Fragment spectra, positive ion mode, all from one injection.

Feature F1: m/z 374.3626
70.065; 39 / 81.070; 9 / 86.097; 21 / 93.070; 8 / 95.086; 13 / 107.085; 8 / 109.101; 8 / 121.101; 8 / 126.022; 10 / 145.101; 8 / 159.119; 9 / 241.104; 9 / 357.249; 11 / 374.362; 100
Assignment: Tentative composition C22H48NO3+. This spectrum alone may not be enough to confirm it. Confidence 0.51. RT = 3.2 min.
Peaks:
- 70.065 = C4H8N+
- 81.070 = C6H9+
- 86.097 = C5H12N+
- 93.070 = C7H9+
- 95.086 = C7H11+
- 107.085 = C8H11+
- 109.101 = C8H13+
- 121.101 = C9H13+
- 374.362 = C22H48NO3+ (precursor)
Possible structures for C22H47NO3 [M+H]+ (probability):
- 2-[hexadecyl-[2-(2-hydroxyethoxy)ethyl]amino]ethanol, CCCCCCCCCCCCCCCCN(CCO)CCOCCO (27%)
- other (73%)

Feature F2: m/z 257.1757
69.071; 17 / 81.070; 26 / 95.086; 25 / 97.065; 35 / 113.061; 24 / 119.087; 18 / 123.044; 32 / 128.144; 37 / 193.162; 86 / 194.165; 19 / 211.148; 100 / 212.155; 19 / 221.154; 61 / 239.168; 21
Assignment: Losses from the precursor: 2 H2O to 221.154, CH3NO to 212.155. Low-mass fragments fit 128.144 C8H18N+, 95.086 C7H11+, 81.070 C6H9+, 69.071 C5H9+. RT = 3.2 min

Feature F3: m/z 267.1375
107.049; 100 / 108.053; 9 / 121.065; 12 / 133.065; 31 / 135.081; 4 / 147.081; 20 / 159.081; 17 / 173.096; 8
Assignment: C18H19O2+; most likely C18H18O2 as [M+H]+. No structure assigned. Confidence 0.78. RT = 3.2 min.
Peaks:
- 107.049 = C7H7O+
- 121.065 = C8H9O+
- 133.065 = C9H9O+
- 135.081 = C9H11O+
- 147.081 = C10H11O+
- 159.081 = C11H11O+
- 173.096 = C12H13O+ (C6H6O lost)
Possible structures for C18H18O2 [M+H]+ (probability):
- 4b,5,6,10b,11,12-hexahydrochrysene-2,8-diol, Oc1ccc2c(c1)CCC1c3ccc(O)cc3CCC21 (8%)
- Oc1ccc2c(c1)CCC1(C2)Cc2ccc(O)cc2C1 (5%)
- Oc1ccc2c(c1)CC1(CC2)Cc2ccc(O)cc2C1 (4%)
- other (83%)

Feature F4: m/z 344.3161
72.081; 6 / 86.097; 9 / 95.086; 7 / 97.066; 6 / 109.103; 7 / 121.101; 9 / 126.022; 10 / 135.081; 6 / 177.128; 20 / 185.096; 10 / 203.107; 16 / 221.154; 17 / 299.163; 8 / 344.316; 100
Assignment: Low-mass fragments fit 121.101 C9H13+, 97.066 C6H9O+, 95.086 C7H11+, 86.097 C5H12N+, 72.081 C4H10N+. Possible markers: 86.097 (leucine or isoleucine immonium). RT = 3.2 min

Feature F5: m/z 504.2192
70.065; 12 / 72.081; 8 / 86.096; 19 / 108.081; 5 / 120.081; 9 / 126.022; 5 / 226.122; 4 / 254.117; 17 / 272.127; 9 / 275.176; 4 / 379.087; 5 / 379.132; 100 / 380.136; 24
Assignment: Low-mass fragments fit 120.081 C8H10N+, 86.096 C5H12N+, 72.081 C4H10N+, 70.065 C4H8N+. Possible markers: 86.096 (leucine or isoleucine immonium). RT = 3.2 min

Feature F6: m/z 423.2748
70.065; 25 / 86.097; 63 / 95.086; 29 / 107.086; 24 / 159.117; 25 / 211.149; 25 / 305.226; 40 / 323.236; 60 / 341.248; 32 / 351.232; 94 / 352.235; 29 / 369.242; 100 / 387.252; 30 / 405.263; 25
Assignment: Losses from the precursor: H2O to 405.263, 2 H2O to 387.252, 3 H2O to 369.242. Low-mass fragments fit 159.117 C12H15+, 107.086 C8H11+, 95.086 C7H11+, 86.097 C5H12N+, 70.065 C4H8N+. Possible markers: 86.097 (leucine or isoleucine immonium), 70.065 (proline immonium). Ranked ion formulas (unconfirmed): C25H35N4O2+, score 0.49. RT = 3.3 min

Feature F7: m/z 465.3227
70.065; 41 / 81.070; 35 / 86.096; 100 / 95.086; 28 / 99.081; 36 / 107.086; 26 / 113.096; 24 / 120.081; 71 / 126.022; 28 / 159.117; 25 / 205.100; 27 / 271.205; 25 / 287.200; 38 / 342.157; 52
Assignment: Low-mass fragments fit 159.117 C12H15+, 120.081 C8H10N+, 107.086 C8H11+, 95.086 C7H11+, 86.096 C5H12N+, 81.070 C6H9+, 70.065 C4H8N+. Possible markers: 120.081 (phenylalanine immonium), 86.096 (leucine or isoleucine immonium), 70.065 (proline immonium). RT = 3.3 min

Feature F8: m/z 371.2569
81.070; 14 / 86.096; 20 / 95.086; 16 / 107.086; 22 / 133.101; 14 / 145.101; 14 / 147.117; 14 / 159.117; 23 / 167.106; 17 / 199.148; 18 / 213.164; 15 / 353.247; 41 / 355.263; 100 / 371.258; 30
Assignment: Losses from the precursor: H2O to 353.247. Low-mass fragments fit 159.117 C12H15+, 147.117 C11H15+, 145.101 C11H13+, 133.101 C10H13+, 107.086 C8H11+, 95.086 C7H11+, 86.096 C5H12N+, 81.070 C6H9+. Possible markers: 86.096 (leucine or isoleucine immonium). RT = 3.3 min

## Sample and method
Organism: Mus musculus
MS platform: Q-Exactive
Preparation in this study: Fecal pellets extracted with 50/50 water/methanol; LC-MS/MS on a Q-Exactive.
Run details: genotype: LDLR knockout; medium: high-fat diet; material: feces; cage: 7; time: collection 6; dose: 6 weeks; latitude and longitude as deposited: 32.84 N, 117.26 W; treatment: room air control; setting: On counter; extract: 50/50 water/methanol
Project: Mouse Fecal Metabolites
Keywords: Mouse, Fecal, Feces
